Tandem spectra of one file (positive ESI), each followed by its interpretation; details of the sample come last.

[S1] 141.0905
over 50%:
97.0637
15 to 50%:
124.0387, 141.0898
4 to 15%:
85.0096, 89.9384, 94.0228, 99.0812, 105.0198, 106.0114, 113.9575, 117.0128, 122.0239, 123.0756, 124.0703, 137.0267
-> Ion C8H13O2+, likely [M+H]+ of C8H12O2; structure open. This scan alone may not settle the call. (p = 0.70). Retention time: 0.5 min.
Peaks: 141.0898: precursor; 99.0812: C6H11O+ (C2H2O lost); 97.0637: C6H9O+ (C2H4O lost)

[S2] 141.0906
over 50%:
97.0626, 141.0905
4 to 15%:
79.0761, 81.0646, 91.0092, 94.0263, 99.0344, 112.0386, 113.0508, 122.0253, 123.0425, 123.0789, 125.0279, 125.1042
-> Ion formula C8H13O2+; adduct and structure open. This scan alone may not settle the call. Much of the strong signal is not assigned to this ion. Retention time: 0.6 min.

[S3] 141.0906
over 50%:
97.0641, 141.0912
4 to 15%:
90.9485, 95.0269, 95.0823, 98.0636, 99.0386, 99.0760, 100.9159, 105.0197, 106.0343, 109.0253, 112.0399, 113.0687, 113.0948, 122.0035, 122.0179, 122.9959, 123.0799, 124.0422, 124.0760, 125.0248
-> Ion formula probably C8H13O2+. (p = 0.81). Retention time: 0.6 min.
Peaks: 141.0912: precursor; 123.0799: C8H11O+ (H2O lost); 97.0641: C6H9O+ (C2H4O lost)
